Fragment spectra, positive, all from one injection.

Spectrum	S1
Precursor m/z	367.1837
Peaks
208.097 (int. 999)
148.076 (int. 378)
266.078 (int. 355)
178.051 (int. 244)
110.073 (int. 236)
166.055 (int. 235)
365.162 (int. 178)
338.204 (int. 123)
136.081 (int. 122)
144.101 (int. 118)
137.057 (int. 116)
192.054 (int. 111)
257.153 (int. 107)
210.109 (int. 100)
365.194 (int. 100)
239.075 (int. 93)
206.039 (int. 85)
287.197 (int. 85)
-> Ion formula probably C18H27N2O6+. This scan alone may not settle the call. Elutes at 3.0 min.
Assigned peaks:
- 266.078 C13H14O6+•
- 257.153 C17H21O2+ (CH6N2O4 lost)
- 208.097 C11H14NO3+ (C7H13NO3 lost)
- 192.054 C9H8N2O3+•
- 148.076 C9H10NO+
- 137.057 C3H9N2O4+

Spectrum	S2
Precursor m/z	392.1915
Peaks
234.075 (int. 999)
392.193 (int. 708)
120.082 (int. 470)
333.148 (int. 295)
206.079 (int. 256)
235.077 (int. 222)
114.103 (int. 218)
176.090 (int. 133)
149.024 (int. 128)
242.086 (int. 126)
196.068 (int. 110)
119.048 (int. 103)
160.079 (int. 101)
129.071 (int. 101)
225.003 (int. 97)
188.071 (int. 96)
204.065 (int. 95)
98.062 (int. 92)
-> C18H26N5O5+; most likely C18H25N5O5 as [M+H]+. No structure assigned. Elutes at 2.4 min.
Structure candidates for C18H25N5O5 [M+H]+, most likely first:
- Estatin A, N=C(N)NCCCCNC(=O)C(Cc1ccccc1)NC(=O)C1OC1C(=O)O 0.45
- NCCCCN=C(N)NC(=O)C(Cc1ccccc1)NC(=O)C1OC1C(=O)O 0.04
- other 0.51
Assigned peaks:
- 392.193 C18H26N5O5+ (precursor)
- 234.075 C10H10N4O3+•
- 206.079 C6H12N3O5+ (C12H14N2 lost)
- 204.065 C11H10NO3+ (C7H16N4O2 lost)
- 188.071 C11H10NO2+
- 149.024 C8H5O3+
- 129.071 C10H9+
- 119.048 C6H5N3+•
- 114.103 C5H12N3+

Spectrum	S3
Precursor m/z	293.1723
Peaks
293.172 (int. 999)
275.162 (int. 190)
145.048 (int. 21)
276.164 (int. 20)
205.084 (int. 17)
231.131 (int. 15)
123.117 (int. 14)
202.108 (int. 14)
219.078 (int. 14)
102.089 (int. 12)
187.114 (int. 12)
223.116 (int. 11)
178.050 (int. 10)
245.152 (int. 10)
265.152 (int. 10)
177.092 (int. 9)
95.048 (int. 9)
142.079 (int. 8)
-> Ion formula probably C15H26NaO4+. Elutes at 2.8 min.
Assigned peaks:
- 293.172 C15H26NaO4+ (precursor)
- 275.162 C15H24NaO3+ (H2O lost)
- 245.152 C14H22NaO2+ (CH4O2 lost)
- 205.084 C10H14NaO3+ (C5H12O lost)
- 145.048 C4H10NaO4+ (C11H16 lost)
- 123.117 C9H15+ (C6H11NaO4 lost)

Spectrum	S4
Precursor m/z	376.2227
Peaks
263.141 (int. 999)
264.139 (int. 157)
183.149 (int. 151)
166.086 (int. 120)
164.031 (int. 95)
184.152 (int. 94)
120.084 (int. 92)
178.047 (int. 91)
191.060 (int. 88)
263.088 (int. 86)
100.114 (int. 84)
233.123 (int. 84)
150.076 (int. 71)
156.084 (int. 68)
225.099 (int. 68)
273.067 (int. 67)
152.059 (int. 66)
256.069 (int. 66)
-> Ion formula probably C20H30N3O4+. Elutes at 3.3 min.
Structure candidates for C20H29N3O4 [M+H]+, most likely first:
- Ile-Pro-Phe, CCC(C)C(N)C(=O)N1CCCC1C(=O)NC(Cc1ccccc1)C(=O)O 0.37
- Leu-Pro-Phe, CC(C)CC(N)C(=O)N1CCCC1C(=O)NC(Cc1ccccc1)C(=O)O 0.08
- other 0.55
Assigned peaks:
- 264.139 C18H18NO+ (C2H12N2O3 lost)
- 263.141 C14H19N2O3+ (C6H11NO lost)
- 183.149 C10H19N2O+ (C10H11NO3 lost)
- 166.086 C9H12NO2+
- 150.076 C5H12NO4+

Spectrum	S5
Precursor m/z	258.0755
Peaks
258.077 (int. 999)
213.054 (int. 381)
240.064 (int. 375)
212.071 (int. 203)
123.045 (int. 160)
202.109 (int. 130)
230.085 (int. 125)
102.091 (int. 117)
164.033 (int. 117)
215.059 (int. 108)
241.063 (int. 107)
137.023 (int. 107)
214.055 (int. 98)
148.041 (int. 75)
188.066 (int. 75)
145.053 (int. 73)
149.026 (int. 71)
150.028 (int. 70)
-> Ion formula probably C14H12NO4+. This scan alone may not settle the call. Elutes at 3.3 min.

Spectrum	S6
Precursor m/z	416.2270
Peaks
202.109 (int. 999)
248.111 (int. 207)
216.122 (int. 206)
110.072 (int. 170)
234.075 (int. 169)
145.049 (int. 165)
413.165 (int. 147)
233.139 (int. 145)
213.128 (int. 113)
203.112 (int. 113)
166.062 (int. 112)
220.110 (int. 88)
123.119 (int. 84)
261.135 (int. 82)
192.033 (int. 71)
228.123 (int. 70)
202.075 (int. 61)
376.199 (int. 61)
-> C20H34NO8+; most likely C20H33NO8 as [M+H]+. No structure assigned. This scan alone may not settle the call. Elutes at 2.9 min.
Assigned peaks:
- 376.199 C17H30NO8+ (C3H4 lost)
- 233.139 C11H21O5+ (C9H13NO3 lost)
- 228.123 C11H18NO4+ (C9H16O4 lost)
- 213.128 C15H17O+
- 202.109 C9H16NO4+

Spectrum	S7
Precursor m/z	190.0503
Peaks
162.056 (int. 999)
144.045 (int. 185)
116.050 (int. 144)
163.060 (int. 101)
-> Likely Kynurenic acid, O=C(O)c1cc(=O)c2ccccc2[nH]1 (C10H7NO3, [M+H]+). Elutes at 1.3 min.
Structure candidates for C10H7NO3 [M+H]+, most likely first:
- Kynurenic acid, O=C(O)c1cc(=O)c2ccccc2[nH]1 0.80
- 8-hydroxy-2-quinolinecarboxylic acid, O=C(O)c1ccc2cccc(O)c2n1 0.05
- other 0.15
Assigned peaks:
- 162.056 C9H8NO2+ (CO lost)
- 144.045 C9H6NO+ (CH2O2 lost)
- 116.050 C8H6N+ (C2H2O3 lost)

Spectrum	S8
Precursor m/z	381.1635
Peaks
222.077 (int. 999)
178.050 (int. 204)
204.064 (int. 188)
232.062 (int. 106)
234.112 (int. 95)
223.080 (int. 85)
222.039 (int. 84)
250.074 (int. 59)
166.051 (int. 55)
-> C18H25N2O7+; most likely C18H24N2O7 as [M+H]+. No structure assigned. Elutes at 3.2 min.
Assigned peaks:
- 234.112 C13H16NO3+ (C5H9NO4 lost)
- 232.062 C12H10NO4+ (C6H15NO3 lost)
- 222.077 C11H12NO4+ (C7H13NO3 lost)
- 222.039 C10H8NO5+ (C8H17NO2 lost)
- 178.050 C9H8NO3+

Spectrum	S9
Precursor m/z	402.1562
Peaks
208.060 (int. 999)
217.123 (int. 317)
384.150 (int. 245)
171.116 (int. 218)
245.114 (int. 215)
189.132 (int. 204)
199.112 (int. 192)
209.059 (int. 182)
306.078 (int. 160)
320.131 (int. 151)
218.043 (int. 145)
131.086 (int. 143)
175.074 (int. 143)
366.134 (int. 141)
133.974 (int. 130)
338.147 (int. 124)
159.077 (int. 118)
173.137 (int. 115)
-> C18H28NO7S+; most likely C18H27NO7S as [M+H]+. No structure assigned. This scan alone may not settle the call. Elutes at 3.0 min.
Assigned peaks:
- 384.150 C18H26NO6S+ (H2O lost)
- 320.131 C17H22NO3S+ (CH6O4 lost)
- 306.078 C12H18O7S+•
- 218.043 C8H10O7+•
- 217.123 C14H17O2+ (C4H11NO5S lost)
- 208.060 C10H10NO4+ (C8H18O3S lost)
- 199.112 C14H15O+
- 189.132 C10H21OS+
- 171.116 C13H15+
- 131.086 C10H11+

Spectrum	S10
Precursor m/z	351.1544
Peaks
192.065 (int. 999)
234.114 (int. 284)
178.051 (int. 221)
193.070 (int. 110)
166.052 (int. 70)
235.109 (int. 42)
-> C17H23N2O6+; most likely C17H22N2O6 as [M+H]+. No structure assigned. Elutes at 3.3 min.
Structure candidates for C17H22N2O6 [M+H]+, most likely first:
- CC(C)CC(C(=O)NC(C)C(=O)O)N1Cc2c(O)cc(O)cc2C1=O (in silico) 0.15
- other 0.85
Assigned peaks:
- 235.109 C12H15N2O3+ (C5H8O3 lost)
- 234.114 C13H16NO3+ (C4H7NO3 lost)
- 192.065 C10H10NO3+ (C7H13NO3 lost)
- 178.051 C9H8NO3+ (C8H15NO3 lost)

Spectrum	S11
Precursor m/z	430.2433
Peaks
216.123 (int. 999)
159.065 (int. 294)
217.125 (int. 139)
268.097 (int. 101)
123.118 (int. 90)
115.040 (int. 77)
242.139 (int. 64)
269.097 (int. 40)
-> Likely COC(=O)CCC(=O)OCCN1C(C)(C)CC(OC(=O)CCC(=O)OC)CC1(C)C (C21H35NO8, [M+H]+). Likely class: Carboxylic acids and derivatives. Elutes at 3.3 min.
Structure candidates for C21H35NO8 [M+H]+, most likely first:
- COC(=O)CCC(=O)OCCN1C(C)(C)CC(OC(=O)CCC(=O)OC)CC1(C)C 0.77
- other 0.23
Assigned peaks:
- 242.139 C12H20NO4+ (C9H16O4 lost)
- 216.123 C10H18NO4+
- 159.065 C7H11O4+
- 115.040 C5H7O3+

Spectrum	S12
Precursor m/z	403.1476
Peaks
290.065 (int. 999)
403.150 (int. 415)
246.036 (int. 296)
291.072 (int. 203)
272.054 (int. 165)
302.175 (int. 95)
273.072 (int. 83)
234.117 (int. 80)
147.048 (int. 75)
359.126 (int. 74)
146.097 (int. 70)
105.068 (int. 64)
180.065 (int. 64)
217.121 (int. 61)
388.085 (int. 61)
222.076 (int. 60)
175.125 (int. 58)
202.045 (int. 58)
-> C18H24N2NaO7+; most likely C18H24N2O7 as [M+Na]+. No structure assigned. Likely class: Carboxylic acids and derivatives. Another ion of the same compound would help confirm this. Elutes at 3.2 min.
Assigned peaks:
- 403.150 C18H24N2NaO7+ (precursor)
- 273.072 C10H13N2O7+ (C8H11Na lost)
- 272.054 C12H11NNaO5+ (C6H13NO2 lost)
- 222.076 C11H12NO4+ (C7H12NNaO3 lost)
- 217.121 C12H18NaO2+ (C6H6N2O5 lost)
- 146.097 C10H12N+

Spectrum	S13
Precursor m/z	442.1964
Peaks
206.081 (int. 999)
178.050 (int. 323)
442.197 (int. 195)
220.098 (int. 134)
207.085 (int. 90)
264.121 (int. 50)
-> Ion formula probably C23H28N3O6+. Elutes at 2.6 min.
Assigned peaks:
- 442.197 C23H28N3O6+ (precursor)
- 220.098 C12H14NO3+
- 206.081 C11H12NO3+
- 178.050 C9H8NO3+

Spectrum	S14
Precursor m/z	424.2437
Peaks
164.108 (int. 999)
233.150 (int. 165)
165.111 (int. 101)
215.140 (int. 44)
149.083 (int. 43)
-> C21H34N3O6+; most likely C21H33N3O6 as [M+H]+. No structure assigned. Elutes at 3.1 min.
Assigned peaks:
- 233.150 C10H21N2O4+ (C11H13NO2 lost)
- 215.140 C10H19N2O3+
- 164.108 C10H14NO+

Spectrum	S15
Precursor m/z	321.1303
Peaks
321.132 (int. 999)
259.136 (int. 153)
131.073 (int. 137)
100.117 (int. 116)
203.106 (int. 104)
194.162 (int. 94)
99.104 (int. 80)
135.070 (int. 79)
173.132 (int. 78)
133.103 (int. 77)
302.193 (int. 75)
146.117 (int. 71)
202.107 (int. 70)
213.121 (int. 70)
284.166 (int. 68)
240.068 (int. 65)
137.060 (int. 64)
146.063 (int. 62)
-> Ion formula probably C15H22NaO6+. Elutes at 3.2 min.

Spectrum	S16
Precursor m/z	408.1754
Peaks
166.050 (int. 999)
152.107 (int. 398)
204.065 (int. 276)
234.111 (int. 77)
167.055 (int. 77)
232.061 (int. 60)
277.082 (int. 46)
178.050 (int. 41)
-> Ion formula probably C19H26N3O7+. Elutes at 3.1 min.
Assigned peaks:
- 277.082 C13H13N2O5+ (C6H13NO2 lost)
- 232.061 C12H10NO4+ (C7H16N2O3 lost)
- 204.065 C11H10NO3+
- 178.050 C9H8NO3+
- 166.050 C8H8NO3+
- 152.107 C9H14NO+

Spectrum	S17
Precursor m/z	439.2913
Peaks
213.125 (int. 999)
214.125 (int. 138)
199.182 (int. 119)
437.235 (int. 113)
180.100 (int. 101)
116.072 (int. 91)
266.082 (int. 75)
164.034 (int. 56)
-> Ion formula probably C22H39N4O5+. This scan alone may not settle the call. Elutes at 2.9 min.
Structure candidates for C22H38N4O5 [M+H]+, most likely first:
- CCC(C)C(N)C(=O)NC(CC(C)C)C(=O)N1CCCC1C(=O)N1CCCC1C(=O)O 0.14
- CC(C)CC(N)C(=O)NC(CC(C)C)C(=O)N1CCCC1C(=O)N1CCCC1C(=O)O (in silico) 0.03
- other 0.83
Assigned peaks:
- 213.125 C10H17N2O3+

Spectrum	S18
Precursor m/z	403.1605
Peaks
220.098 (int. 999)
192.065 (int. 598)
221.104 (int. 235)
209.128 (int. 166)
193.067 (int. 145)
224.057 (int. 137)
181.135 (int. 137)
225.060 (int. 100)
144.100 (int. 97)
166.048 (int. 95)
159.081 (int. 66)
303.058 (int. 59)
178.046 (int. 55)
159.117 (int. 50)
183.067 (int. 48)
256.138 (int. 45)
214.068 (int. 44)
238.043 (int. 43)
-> Ion formula probably C19H23N4O6+. Elutes at 2.7 min.
Assigned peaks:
- 224.057 C10H10NO5+ (C9H13N3O lost)
- 220.098 C12H14NO3+ (C7H9N3O3 lost)
- 209.128 C11H17N2O2+ (C8H6N2O4 lost)
- 192.065 C10H10NO3+
- 183.067 C10H7N4+
- 178.046 C4H8N3O5+
- 159.117 C12H15+
- 159.081 C11H11O+

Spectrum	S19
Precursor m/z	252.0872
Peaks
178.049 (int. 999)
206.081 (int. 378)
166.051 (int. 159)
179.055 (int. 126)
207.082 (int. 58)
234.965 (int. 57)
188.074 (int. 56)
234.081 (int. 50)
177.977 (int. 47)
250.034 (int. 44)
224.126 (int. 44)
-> Ion formula probably C12H14NO5+. This scan alone may not settle the call. Elutes at 2.3 min.
Assigned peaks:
- 206.081 C11H12NO3+ (CH2O2 lost)
- 178.049 C9H8NO3+ (C3H6O2 lost)
- 166.051 C8H8NO3+ (C4H6O2 lost)

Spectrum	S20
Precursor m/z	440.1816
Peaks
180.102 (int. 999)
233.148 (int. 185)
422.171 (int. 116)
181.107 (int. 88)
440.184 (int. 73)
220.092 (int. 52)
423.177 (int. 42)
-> Ion formula C23H26N3O6+; adduct and structure open. This scan alone may not settle the call. Elutes at 2.7 min.
Assigned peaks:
- 440.184 C23H26N3O6+ (precursor)
- 422.171 C23H24N3O5+ (H2O lost)
- 220.092 C7H14N3O5+
- 180.102 C10H14NO2+

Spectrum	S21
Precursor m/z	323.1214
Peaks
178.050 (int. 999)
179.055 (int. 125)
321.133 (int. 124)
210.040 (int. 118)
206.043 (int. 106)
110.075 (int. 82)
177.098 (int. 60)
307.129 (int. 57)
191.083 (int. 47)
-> Ion formula probably C15H19N2O6+. This scan alone may not settle the call. Elutes at 2.6 min.
Assigned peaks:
- 210.040 C9H8NO5+ (C6H11NO lost)
- 191.083 C10H11N2O2+ (C5H8O4 lost)
- 178.050 C9H8NO3+ (C6H11NO3 lost)

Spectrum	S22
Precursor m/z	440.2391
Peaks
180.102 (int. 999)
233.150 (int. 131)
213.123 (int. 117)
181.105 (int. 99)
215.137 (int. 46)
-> C21H34N3O7+; most likely C21H33N3O7 as [M+H]+. No structure assigned. Elutes at 2.8 min.
Assigned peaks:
- 233.150 C10H21N2O4+
- 213.123 C10H17N2O3+
- 180.102 C10H14NO2+

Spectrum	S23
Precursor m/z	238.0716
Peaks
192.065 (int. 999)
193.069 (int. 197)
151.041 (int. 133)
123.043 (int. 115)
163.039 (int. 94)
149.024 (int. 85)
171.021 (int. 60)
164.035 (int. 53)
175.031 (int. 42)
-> C11H12NO5+; most likely C11H11NO5 as [M+H]+. No structure assigned. This scan alone may not settle the call. Elutes at 2.3 min.
Assigned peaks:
- 192.065 C10H10NO3+ (CH2O2 lost)
- 164.035 C8H6NO3+ (C3H6O2 lost)
- 163.039 C9H7O3+ (C2H5NO2 lost)
- 149.024 C8H5O3+ (C3H7NO2 lost)

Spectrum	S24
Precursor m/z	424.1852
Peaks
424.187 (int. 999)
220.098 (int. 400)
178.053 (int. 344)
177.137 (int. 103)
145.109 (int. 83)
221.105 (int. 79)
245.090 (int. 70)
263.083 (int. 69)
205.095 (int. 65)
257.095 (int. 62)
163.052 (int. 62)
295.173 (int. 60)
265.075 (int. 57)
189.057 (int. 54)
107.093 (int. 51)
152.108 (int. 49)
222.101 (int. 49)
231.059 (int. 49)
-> C23H26N3O5+; most likely C23H25N3O5 as [M+H]+. No structure assigned. This scan alone may not settle the call. Elutes at 2.9 min.
Assigned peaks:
- 424.187 C23H26N3O5+ (precursor)
- 265.075 C16H11NO3+•
- 263.083 C16H11N2O2+ (C7H15NO3 lost)
- 257.095 C17H11N3+•
- 221.105 C12H15NO3+•
- 220.098 C12H14NO3+
- 152.108 C9H14NO+

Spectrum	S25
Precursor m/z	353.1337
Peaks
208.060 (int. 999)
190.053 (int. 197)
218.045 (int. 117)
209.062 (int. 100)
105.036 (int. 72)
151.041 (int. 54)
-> Ion formula probably C16H21N2O7+. Elutes at 2.8 min.
Assigned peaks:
- 218.045 C11H8NO4+ (C5H13NO3 lost)
- 208.060 C10H10NO4+ (C6H11NO3 lost)

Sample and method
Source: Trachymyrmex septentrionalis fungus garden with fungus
Instrument: maXis
Study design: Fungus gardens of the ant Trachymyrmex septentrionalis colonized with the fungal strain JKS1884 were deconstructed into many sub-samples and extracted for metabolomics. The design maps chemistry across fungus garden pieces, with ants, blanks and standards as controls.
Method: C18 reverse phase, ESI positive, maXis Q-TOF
Material: fungus garden
Strain: JKS1884
Extract: dichloromethane-methanol 2:1
Project: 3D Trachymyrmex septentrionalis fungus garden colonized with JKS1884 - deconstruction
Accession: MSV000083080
